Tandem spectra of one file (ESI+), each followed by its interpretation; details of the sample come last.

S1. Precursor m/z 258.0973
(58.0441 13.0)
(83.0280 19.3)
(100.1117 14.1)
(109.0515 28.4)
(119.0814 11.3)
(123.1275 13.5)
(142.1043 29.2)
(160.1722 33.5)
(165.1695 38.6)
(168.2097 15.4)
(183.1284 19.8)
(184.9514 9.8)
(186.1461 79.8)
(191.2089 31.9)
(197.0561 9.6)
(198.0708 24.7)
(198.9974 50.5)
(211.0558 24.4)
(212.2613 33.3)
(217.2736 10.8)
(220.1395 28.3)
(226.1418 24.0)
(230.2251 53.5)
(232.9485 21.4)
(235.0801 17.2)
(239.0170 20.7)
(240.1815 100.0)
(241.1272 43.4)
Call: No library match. No confident formula. Low-mass fragments fit 119.0814 C4H11N2O2+, 100.1117 C6H14N+. Retention time: 64 s.

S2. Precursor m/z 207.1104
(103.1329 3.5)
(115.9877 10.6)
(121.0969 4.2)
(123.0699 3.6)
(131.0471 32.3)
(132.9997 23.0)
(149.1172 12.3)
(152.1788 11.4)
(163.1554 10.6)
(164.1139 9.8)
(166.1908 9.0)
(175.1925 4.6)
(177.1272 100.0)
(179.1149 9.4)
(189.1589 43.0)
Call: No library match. No confident formula. Low-mass fragments fit 149.1172 C7H17O3+. Retention time: 163 s.

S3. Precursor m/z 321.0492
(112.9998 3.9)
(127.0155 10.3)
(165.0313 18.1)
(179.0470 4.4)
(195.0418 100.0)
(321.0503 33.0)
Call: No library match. Ranked ion formulas (unconfirmed): C8H19O9P2+ (100% of fragment height); C14H15ClNaO5+ (100% of fragment height). The first would be C8H18O9P2 as [M+H]+. Assuming C8H19O9P2+: fragment formulas: 195.0418 C6H12O5P+, 179.0470 C6H12O4P+, 165.0313 C5H10O4P+, 127.0155 C2H8O4P+. Retention time: 131 s.

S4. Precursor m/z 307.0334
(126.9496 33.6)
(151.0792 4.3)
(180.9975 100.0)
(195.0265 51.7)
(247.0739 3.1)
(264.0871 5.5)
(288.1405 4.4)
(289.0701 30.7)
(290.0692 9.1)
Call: Best ion formula, uncertain: C7H17O9P2+. Another ion of the same compound would help confirm this. Retention time: 139 s.

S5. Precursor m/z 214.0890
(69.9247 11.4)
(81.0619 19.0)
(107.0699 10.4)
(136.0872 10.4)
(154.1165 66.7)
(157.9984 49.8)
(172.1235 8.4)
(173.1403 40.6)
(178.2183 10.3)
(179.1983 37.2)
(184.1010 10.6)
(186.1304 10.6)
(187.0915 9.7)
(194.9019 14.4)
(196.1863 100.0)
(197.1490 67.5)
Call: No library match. No confident formula. Low-mass fragments fit 136.0872 C7H10N3+. Retention time: 103 s.

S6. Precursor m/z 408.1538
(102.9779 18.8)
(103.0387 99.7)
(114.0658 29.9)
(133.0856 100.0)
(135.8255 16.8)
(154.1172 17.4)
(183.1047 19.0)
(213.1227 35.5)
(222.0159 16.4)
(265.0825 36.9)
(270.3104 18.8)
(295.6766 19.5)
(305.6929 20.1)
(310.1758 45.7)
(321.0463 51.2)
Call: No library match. No confident formula. Low-mass fragments fit 133.0856 C6H13O3+, 114.0658 C4H8N3O+, 103.0387 C4H7O3+. Retention time: 136 s.

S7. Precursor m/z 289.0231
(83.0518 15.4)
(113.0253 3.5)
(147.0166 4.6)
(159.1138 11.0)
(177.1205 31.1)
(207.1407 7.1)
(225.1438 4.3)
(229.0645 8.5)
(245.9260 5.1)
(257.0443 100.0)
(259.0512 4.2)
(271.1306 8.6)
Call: The ion is C7H15O8P2+. A better scan would help confirm this. Retention time: 146 s.

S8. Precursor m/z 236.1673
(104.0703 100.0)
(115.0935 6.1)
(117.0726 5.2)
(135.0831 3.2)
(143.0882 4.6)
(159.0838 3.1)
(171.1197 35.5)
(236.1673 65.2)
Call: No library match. Ranked ion formulas (unconfirmed): C11H26NO2S+ (68% of fragment height). The first would be C11H25NO2S as [M+H]+. Assuming C11H26NO2S+: peaks explained: 171.1197 C10H19S+, 143.0882 C8H15S+, 117.0726 C6H13S+, 104.0703 C4H10NO2+. Retention time: 93 s.

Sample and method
Species: Homo sapiens
Mass spectrometer: LTQ Velos ETD
Study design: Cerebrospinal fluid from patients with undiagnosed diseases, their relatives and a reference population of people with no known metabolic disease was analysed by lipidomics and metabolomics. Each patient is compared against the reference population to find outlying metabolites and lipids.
Material: cerebrospinal fluid
Clinical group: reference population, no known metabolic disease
Method: LC-MS/MS lipidomics, positive mode
Dataset: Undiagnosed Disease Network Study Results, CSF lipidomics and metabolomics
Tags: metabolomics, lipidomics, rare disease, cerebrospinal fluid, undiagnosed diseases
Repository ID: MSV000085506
